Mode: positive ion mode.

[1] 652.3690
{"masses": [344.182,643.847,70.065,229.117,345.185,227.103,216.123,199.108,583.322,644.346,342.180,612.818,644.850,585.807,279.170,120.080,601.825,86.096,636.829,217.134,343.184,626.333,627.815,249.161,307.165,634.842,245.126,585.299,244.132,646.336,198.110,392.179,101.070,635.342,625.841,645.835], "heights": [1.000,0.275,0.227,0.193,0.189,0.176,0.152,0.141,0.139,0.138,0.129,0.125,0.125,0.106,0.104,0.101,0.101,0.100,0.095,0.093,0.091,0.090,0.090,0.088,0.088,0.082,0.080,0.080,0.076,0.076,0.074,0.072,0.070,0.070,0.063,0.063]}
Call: Best ion formula, uncertain: C30H50N7O9+. This spectrum alone may not be enough to confirm it. Confidence 0.59. RT 229 s.
Peaks:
  70.065: C4H8N+
  86.096: C5H12N+
  120.080: C8H10N+
  199.108: C9H15N2O3+
  217.134: C13H17N2O+
  229.117: C10H17N2O4+
  244.132: C15H18NO2+
  249.161: C14H21N2O2+
  279.170: C15H23N2O3+
  342.180: C19H24N3O3+
  585.299: C29H41N6O7+ (loss of CH9NO2)
  635.342: C30H47N6O9+ (loss of NH3)

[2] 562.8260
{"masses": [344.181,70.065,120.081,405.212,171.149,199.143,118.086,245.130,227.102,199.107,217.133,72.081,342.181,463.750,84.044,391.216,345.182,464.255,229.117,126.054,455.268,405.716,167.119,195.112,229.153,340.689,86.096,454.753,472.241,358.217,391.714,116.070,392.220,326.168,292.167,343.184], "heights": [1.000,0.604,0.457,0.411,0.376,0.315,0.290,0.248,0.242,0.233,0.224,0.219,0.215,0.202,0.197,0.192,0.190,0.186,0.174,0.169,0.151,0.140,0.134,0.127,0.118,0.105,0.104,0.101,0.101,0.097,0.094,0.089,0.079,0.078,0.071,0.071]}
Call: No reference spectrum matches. No formula scored well. By mass alone: 167.119 C9H15N2O+, 120.081 C8H10N+, 118.086 C5H12NO2+, 116.070 C5H10NO2+, 86.096 C5H12N+, 72.081 C4H10N+, 70.065 C4H8N+. RT 230 s.

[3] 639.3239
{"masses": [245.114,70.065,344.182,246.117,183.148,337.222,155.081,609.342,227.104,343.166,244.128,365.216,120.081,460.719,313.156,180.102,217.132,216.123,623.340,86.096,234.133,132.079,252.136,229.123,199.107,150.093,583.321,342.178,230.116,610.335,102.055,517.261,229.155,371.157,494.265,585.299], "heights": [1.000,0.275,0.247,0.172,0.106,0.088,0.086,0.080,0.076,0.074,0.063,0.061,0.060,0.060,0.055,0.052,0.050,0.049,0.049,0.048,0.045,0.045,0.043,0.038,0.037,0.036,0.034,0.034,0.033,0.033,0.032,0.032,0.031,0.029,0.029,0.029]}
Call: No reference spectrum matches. No formula scored well. By mass alone: 120.081 C8H10N+, 70.065 C4H8N+. RT 231 s.

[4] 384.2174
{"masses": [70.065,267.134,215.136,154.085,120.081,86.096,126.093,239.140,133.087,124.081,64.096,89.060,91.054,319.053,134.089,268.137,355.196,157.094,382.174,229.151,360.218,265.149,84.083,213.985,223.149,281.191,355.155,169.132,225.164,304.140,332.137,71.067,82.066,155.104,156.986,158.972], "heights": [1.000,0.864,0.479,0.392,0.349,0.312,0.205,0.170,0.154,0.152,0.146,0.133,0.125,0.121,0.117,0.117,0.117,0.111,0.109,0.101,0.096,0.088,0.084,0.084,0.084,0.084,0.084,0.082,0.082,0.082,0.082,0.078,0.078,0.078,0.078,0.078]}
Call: Best ion formula, uncertain: C18H30N3O6+. This spectrum alone may not be enough to confirm it. Confidence 0.63. RT 231 s.
Peaks:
  70.065: C4H8N+
  86.096: C5H12N+
  89.060: C4H9O2+
  91.054: C7H7+
  120.081: C8H10N+
  154.085: C8H12NO2+
  223.149: C17H19+
  225.164: C17H21+
  239.140: C12H19N2O3+
  267.134: C13H19N2O4+

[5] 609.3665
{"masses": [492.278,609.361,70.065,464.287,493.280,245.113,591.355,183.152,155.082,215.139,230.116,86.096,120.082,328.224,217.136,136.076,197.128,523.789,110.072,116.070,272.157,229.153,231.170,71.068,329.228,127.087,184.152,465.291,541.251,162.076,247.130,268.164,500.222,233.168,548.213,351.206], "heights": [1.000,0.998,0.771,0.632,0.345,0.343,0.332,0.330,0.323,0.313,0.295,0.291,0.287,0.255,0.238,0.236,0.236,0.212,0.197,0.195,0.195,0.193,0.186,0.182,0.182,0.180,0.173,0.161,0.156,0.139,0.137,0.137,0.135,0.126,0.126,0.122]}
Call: Best ion formula, uncertain: C29H49N6O8+. Confidence 0.59. RT 232 s.
Peaks:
  70.065: C4H8N+
  86.096: C5H12N+
  110.072: C5H8N3+
  116.070: C5H10NO2+
  120.082: C8H10N+
  127.087: C6H11N2O+
  136.076: C8H10NO+
  155.082: C7H11N2O2+
  162.076: C6H12NO4+
  197.128: C10H17N2O2+
  215.139: C10H19N2O3+
  231.170: C11H23N2O3+
  268.164: C13H22N3O3+
  272.157: C7H22N5O6+
  328.224: C16H30N3O4+
  351.206: C19H29NO5+•
  464.287: C23H38N5O5+
  492.278: C24H38N5O6+
  609.361: C29H49N6O8+ precursor

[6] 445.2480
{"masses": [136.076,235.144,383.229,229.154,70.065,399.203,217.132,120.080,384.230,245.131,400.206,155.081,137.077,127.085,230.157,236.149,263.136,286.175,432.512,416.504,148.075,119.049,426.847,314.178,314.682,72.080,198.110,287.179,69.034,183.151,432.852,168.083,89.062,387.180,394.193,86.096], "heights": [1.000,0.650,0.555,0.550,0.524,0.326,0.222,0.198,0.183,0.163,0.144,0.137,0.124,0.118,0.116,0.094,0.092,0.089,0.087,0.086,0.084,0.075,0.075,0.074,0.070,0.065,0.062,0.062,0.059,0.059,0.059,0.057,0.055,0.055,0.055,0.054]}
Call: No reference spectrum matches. No formula scored well. Precursor loses C2H6O to 399.203. By mass alone: 136.076 C8H10NO+, 120.080 C8H10N+, 86.096 C5H12N+, 70.065 C4H8N+, 69.034 C4H5O+. RT 234 s.

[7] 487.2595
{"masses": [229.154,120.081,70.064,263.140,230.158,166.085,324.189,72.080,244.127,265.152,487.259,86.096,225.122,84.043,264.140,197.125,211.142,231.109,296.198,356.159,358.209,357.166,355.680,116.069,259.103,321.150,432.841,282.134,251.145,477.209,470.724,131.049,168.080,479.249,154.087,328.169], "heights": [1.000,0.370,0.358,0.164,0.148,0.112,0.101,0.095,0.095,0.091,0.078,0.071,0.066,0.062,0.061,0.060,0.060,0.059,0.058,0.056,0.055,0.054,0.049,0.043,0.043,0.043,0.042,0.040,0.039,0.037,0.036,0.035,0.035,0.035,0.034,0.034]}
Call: Likely formula C25H34N4O6 ([M+H]+, ion C25H35N4O6+). Confidence 0.73. RT 234 s.
Peaks:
  70.064: C4H8N+
  72.080: C4H10N+
  86.096: C5H12N+
  120.081: C8H10N+
  166.085: C9H12NO2+
  197.125: C5H17N4O4+
  225.122: C11H17N2O3+
  229.154: C11H21N2O3+
  231.109: C8H15N4O4+
  259.103: C9H15N4O5+
  263.140: C14H19N2O3+
  321.150: C21H21O3+
  356.159: C19H22N3O4+
  487.259: C25H35N4O6+ precursor

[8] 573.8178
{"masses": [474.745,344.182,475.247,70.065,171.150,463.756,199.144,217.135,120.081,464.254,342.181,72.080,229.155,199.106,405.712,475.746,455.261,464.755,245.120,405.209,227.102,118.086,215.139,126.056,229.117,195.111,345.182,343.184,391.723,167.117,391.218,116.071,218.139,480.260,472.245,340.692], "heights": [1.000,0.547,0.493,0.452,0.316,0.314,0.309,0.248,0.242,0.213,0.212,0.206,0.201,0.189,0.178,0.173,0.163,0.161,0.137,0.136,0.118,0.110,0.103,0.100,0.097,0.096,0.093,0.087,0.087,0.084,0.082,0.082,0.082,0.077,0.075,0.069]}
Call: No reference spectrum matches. No formula scored well. By mass alone: 171.150 C9H19N2O+, 126.056 C6H8NO2+, 120.081 C8H10N+, 118.086 C5H12NO2+, 116.071 C5H10NO2+, 72.080 C4H10N+, 70.065 C4H8N+. RT 235 s.

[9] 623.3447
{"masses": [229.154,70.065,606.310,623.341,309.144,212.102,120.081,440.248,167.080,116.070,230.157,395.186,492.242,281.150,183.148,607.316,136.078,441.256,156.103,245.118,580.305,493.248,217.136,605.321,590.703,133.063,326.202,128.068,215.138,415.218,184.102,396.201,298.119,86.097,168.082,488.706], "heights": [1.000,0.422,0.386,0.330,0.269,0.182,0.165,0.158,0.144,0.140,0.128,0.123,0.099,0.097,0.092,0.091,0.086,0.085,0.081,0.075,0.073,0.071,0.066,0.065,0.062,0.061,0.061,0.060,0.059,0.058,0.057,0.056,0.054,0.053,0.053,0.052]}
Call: Best ion formula, uncertain: C29H47N6O9+. Confidence 0.78. RT 235 s.
Peaks:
  70.065: C4H8N+
  86.097: C5H12N+
  116.070: C5H10NO2+
  120.081: C8H10N+
  167.080: C8H11N2O2+
  183.148: C10H19N2O+
  215.138: C10H19N2O3+
  229.154: C11H21N2O3+
  245.118: C15H17O3+
  298.119: C16H16N3O3+
  326.202: C11H28N5O6+
  395.186: C13H27N6O8+
  396.201: C20H30NO7+
  415.218: C18H31N4O7+
  440.248: C20H34N5O6+
  441.256: C17H37N4O9+
  492.242: C23H34N5O7+
  493.248: C27H33N4O5+
  606.310: C29H44N5O9+ (loss of NH3)
  623.341: C29H47N6O9+ precursor

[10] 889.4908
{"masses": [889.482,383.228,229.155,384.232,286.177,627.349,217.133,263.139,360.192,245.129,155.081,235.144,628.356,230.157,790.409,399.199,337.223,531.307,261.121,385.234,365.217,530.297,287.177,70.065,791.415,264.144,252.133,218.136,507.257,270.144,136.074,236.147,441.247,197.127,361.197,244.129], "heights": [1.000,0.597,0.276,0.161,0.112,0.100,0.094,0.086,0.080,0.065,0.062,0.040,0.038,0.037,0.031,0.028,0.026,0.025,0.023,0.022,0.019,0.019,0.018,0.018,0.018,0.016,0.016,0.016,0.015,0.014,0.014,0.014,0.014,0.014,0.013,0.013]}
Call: [M+H]+ of C46H64N8O10; a weak lead is CCC(C)C(NC(=O)C1CCCN1C(=O)CNC(=O)C1CCCN1C(=O)C(Cc1ccccc1)NC(=O)C1CCCN1C(=O)C(Cc1ccc(O)cc1)NC(=O)C(N)C(C)C)C(=O)O or something close to it. Class: Carboxylic acids and derivatives. Confidence 0.51. RT 237 s.
Peaks:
  155.081: C7H11N2O2+
  217.133: C13H17N2O+
  229.155: C11H21N2O3+
  235.144: C13H19N2O2+
  245.129: C14H17N2O2+
  263.139: C14H19N2O3+
  790.409: C41H56N7O9+ (loss of C5H9NO)
  889.482: C46H65N8O10+ precursor
Ranked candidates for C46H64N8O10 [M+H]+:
  CCC(C)C(NC(=O)C1CCCN1C(=O)CNC(=O)C1CCCN1C(=O)C(Cc1ccccc1)NC(=O)C1CCCN1C(=O)C(Cc1ccc(O)cc1)NC(=O)C(N)C(C)C)C(=O)O: 38%
  not listed: 62%

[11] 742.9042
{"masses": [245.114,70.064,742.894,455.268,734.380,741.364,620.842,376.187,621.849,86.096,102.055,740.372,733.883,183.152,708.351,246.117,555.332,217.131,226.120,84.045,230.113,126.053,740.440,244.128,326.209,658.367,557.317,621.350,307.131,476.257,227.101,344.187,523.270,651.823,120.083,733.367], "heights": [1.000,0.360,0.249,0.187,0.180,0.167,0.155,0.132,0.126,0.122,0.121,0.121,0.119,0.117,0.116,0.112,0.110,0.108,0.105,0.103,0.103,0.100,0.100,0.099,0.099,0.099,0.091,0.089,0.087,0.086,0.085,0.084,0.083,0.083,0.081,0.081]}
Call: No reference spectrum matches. No formula scored well. By mass alone: 102.055 C4H8NO2+, 86.096 C5H12N+, 84.045 C4H6NO+, 70.064 C4H8N+. RT 238 s.

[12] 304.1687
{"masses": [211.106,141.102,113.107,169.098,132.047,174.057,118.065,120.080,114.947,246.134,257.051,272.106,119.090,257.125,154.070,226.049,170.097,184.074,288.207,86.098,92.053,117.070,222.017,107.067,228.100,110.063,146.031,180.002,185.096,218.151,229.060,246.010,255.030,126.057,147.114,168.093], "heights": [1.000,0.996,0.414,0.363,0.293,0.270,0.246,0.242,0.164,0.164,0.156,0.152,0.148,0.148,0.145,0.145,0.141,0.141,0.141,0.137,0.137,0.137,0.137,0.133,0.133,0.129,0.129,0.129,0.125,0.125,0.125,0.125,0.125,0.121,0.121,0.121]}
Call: Best ion formula, uncertain: C16H22N3O3+. RT 238 s.

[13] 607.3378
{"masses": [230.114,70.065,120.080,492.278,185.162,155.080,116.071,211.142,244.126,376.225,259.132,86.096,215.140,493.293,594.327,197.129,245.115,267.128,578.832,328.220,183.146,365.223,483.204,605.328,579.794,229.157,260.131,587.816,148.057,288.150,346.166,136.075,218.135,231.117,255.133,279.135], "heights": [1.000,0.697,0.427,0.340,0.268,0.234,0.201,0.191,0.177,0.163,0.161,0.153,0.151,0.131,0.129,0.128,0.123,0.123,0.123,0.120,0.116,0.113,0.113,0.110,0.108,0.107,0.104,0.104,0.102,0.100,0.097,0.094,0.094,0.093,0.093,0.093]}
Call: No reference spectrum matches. No formula scored well. By mass alone: 120.080 C8H10N+, 116.071 C5H10NO2+, 86.096 C5H12N+, 70.065 C4H8N+. RT 240 s.

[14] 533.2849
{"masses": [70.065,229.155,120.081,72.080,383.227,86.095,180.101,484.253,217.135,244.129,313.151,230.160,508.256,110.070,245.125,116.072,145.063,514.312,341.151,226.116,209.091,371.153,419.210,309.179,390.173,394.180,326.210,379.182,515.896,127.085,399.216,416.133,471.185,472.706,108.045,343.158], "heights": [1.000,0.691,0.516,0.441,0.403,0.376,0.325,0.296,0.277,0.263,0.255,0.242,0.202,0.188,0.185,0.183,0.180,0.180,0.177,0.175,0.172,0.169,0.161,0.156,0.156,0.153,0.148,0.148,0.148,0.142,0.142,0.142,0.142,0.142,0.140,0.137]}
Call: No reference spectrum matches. No formula scored well. By mass alone: 120.081 C8H10N+, 108.045 C6H6NO+, 72.080 C4H10N+, 70.065 C4H8N+. RT 240 s.

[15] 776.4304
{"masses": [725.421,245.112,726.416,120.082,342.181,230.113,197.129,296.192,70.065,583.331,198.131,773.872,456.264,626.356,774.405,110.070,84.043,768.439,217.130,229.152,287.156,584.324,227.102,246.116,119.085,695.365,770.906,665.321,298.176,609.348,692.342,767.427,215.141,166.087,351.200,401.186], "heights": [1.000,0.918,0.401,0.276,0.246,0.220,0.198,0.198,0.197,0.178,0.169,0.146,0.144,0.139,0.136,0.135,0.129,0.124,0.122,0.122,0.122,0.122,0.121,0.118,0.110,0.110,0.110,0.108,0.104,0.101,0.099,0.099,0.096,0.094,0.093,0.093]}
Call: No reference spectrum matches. No formula scored well. By mass alone: 166.087 C9H12NO2+, 119.085 C9H11+, 70.065 C4H8N+. RT 241 s.

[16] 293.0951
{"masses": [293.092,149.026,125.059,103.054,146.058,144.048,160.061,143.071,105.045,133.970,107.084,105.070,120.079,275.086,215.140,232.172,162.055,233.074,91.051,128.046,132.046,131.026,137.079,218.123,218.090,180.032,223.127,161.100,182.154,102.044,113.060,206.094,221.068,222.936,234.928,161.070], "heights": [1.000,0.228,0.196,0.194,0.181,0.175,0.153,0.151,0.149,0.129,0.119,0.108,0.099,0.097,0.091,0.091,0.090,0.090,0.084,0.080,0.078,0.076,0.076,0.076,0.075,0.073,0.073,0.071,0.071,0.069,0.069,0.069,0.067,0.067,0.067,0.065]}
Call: Best ion formula, uncertain: C17H13N2O3+. A better scan would help confirm this. RT 241 s.

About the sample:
MS platform: Xevo G2 Q-Tof
This injection: run type: medium control
Title: Stachybotrys at
MassIVE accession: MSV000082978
